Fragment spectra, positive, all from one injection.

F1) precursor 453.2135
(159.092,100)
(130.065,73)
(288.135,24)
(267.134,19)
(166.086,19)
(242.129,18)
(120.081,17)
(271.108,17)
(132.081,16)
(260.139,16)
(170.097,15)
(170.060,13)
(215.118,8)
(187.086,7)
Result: Likely CC(O)C(NC(=O)C(N)Cc1c[nH]c2ccccc12)C(=O)NC(Cc1ccccc1)C(=O)O or a close isomer (C24H28N4O5, [M+H]+). Retention time: 3.3 min.
Candidates for C24H28N4O5 [M+H]+, with the chance of each: 0.75 CC(O)C(NC(=O)C(N)Cc1c[nH]c2ccccc12)C(=O)NC(Cc1ccccc1)C(=O)O | 0.25 other
Peak formulas, by exact mass: 120.081 C8H10N+ | 130.065 C9H8N+ | 132.081 C9H10N+ | 159.092 C10H11N2+ | 166.086 C9H12NO2+ | 170.060 C11H8NO+ | 170.097 C12H12N+ | 187.086 C11H11N2O+ | 215.118 C13H15N2O+ | 242.129 C14H16N3O+ | 260.139 C14H18N3O2+ | 267.134 C13H19N2O4+ | 271.108 C15H15N2O3+ | 288.135 C15H18N3O3+

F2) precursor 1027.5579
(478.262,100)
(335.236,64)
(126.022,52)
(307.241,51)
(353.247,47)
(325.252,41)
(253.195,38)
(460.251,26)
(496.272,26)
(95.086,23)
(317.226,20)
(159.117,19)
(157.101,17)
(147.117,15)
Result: C52H87N2O14S2+; most likely C26H43NO7S as [2M+H]+. No structure assigned. Another ion of the same compound would help confirm this. Retention time: 3.8 min.
Peak formulas, by exact mass: 95.086 C7H11+ | 126.022 C2H8NO3S+ | 147.117 C11H15+ | 157.101 C12H13+ | 159.117 C12H15+ | 253.195 C19H25+ | 325.252 C23H33O+ | 460.251 C26H38NO4S+

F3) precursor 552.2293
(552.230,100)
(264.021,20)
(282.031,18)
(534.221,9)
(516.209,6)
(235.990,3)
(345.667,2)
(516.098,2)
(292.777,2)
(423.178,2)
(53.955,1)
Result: Mass differences fit 2 H2O to 516.209. Retention time: 3.8 min.

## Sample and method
Organism or sample type: Rattus
Instrument: Q Exactive
Preparation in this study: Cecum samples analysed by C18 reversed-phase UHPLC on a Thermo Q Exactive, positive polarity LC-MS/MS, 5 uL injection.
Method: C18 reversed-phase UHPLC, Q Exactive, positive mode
Material: cecum
Dataset: SEED - Rat Cecum
